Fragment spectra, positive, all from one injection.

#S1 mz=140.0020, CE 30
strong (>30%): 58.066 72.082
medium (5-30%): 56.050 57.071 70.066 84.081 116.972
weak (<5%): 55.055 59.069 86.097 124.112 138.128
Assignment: Unassigned. The spectrum may be mixed. Retention 183 s.

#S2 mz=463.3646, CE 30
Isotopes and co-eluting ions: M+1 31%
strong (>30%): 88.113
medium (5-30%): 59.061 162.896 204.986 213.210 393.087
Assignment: Ranked ion formulas (unconfirmed): C26H47N4O3+ (score 0.25, explains 41%). Low-mass fragments fit 88.113 C5H14N+. Retention 180 s.

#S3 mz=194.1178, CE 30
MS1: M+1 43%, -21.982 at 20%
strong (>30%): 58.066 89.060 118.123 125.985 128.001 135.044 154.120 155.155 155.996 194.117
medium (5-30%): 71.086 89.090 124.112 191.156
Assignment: Precursor loses C3H9N to 135.044. Low-mass fragments fit 118.123 C6H16NO+, 89.060 C4H9O2+, 71.086 C5H11+. Retention 194 s.

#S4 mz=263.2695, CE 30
strong (>30%): 132.138 [C7H18NO+ (C7H17NO lost)]
medium (5-30%): 90.092 [C4H12NO+ (C10H23NO lost)] 98.976 116.987 119.020 133.143 146.154 [C8H20NO+ (C6H15NO lost)] 160.046 161.066 164.930 176.984
weak (<5%): 60.960 79.083 102.086 102.969 104.993 106.100 147.157 176.179 199.062
Assignment: Ion C14H35N2O2+, likely [2M+H]+ of C7H17NO; structure open. Likely class: Organonitrogen compounds. This ion alone may not settle the call. The spectrum may be mixed. Retention 197 s.

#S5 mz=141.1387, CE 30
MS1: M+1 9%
strong (>30%): 58.066 [C3H8N+ (C5H9N lost)] 102.128 [C6H16N+ (C2HN lost)] 141.139 [C8H17N2+ (precursor)]
medium (5-30%): 56.050 [C3H6N+ (C5H11N lost)] 72.082 [C4H10N+ (C4H7N lost)] 84.081 [C5H10N+ (C3H7N lost)] 139.123
weak (<5%): 55.055 57.071 [C4H9+ (C4H8N2 lost)] 59.069 60.082 [C3H10N+ (C5H7N lost)] 70.066 [C4H8N+ (C4H9N lost)] 86.097 [C5H12N+ (C3H5N lost)] 102.092 116.972 124.112
Assignment: Ion C8H17N2+, likely [M+H]+ of C8H16N2; structure open. Retention 175 s.

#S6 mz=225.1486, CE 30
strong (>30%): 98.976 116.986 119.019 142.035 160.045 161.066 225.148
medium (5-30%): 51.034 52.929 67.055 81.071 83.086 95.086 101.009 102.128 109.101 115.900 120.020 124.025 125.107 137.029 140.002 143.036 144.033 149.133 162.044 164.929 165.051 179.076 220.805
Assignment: Low-mass fragments fit 149.133 C11H17+, 102.128 C6H16N+, 95.086 C7H11+, 81.071 C6H9+, 67.055 C5H7+. The spectrum may be mixed. Retention 173 s.

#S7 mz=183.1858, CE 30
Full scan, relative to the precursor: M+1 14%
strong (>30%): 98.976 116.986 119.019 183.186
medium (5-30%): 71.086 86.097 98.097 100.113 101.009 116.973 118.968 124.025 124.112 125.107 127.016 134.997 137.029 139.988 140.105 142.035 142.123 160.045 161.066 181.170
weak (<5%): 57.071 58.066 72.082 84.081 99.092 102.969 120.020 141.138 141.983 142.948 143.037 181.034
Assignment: Composition C11H23N2+; not identified further. This scan alone may not settle the call. Some main peaks are unassigned, so the spectrum may be mixed. Retention 197 s.

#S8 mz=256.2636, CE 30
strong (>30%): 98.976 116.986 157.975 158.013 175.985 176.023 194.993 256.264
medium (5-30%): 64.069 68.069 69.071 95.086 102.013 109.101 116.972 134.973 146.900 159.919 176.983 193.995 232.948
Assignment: Best ion formula, uncertain: C16H34NO+. The call may need more than this one scan. Some main peaks are unassigned, so the spectrum may be mixed. The spectrum may be mixed. Retention 182 s.

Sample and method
Organism or sample type: Homo sapiens
Instrument: Thermo Q Exactive Orbitrap
Strain: K562
Genotype: IFITM3 overexpression
Material: cultured cells
Sample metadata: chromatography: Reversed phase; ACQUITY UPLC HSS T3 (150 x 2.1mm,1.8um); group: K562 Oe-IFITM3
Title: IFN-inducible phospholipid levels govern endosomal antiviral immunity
